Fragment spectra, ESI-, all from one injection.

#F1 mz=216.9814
Peak: 196.0689, Intensity: 93 | Peak: 137.0259, Intensity: 426 | Peak: 107.0517, Intensity: 117 | Peak: 93.0354, Intensity: 999 C6H5O- | Peak: 91.9743, Intensity: 130 | Peak: 70.9113, Intensity: 74 |
Peak: 62.0501, Intensity: 63
Which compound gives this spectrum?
Ion formula probably C7H5O6S-. Observed at 2.3 min. Collision energy 53.

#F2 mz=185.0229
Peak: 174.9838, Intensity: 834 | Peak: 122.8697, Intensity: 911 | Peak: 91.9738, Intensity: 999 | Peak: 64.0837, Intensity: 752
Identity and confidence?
Reads as inorganic or metal-containing ion. Observed at 3.8 min. Collision energy 53.

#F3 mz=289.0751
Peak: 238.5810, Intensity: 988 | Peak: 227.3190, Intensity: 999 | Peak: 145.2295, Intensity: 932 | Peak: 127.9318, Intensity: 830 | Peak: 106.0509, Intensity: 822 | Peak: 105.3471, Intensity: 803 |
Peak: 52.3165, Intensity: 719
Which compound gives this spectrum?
Ion formula probably C12H17O6S-. This scan alone may not settle the call. Much of the strong signal is not assigned to this ion. Observed at 0.8 min. Collision energy 53.

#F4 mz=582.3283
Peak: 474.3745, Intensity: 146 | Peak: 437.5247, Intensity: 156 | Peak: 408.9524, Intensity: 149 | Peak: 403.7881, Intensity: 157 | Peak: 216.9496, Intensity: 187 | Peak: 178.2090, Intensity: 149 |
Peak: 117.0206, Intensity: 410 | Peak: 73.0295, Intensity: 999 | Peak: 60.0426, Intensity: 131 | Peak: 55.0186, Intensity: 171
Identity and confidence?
Unknown. Observed at 2.2 min. Collision energy 53.

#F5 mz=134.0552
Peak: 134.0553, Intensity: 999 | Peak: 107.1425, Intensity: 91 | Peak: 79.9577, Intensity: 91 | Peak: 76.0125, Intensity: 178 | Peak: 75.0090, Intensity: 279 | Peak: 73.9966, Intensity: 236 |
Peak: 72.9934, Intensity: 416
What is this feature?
Unknown. Observed at 1.7 min. Collision energy 53.

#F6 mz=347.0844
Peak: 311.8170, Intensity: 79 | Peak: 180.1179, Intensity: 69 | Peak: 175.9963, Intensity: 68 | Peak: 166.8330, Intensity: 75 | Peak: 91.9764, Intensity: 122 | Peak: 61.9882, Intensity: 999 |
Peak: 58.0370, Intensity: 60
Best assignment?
Candidate ion formulas, none certain: C12H19N4O4S2- (70% of fragment height). Observed at 4.0 min. Collision energy 53.

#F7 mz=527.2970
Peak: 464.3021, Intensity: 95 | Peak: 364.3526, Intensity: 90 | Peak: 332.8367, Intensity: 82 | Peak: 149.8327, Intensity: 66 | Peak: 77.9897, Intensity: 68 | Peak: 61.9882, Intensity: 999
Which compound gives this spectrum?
Candidate ion formulas, none certain: C26H43N2O9- (54% of fragment height). Observed at 2.3 min. Collision energy 53.

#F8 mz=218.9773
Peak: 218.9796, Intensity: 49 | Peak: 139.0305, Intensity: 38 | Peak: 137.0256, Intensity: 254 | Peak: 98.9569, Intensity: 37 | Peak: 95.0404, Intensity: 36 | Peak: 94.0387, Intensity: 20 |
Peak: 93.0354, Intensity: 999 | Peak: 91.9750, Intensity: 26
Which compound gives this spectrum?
Ion formula probably C7H5O6S-. The selected precursor is its M+2 isotope peak. Observed at 3.4 min. Collision energy 53.

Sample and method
Organism: Rattus norvegicus
Acquired on: Thermo Q Exactive Orbitrap
Study design: Untargeted serum metabolomics of rats tested the effect of chronic social isolation, a depression model, and of chronic fluoxetine treatment. Group-housed control and isolated rats received fluoxetine or saline vehicle for 3 weeks.
This injection: health: chronic social isolation (depression model); time: 3 weeks treatment; dose: 15 mg/kg/day; treatment: fluoxetine; material: serum
Study: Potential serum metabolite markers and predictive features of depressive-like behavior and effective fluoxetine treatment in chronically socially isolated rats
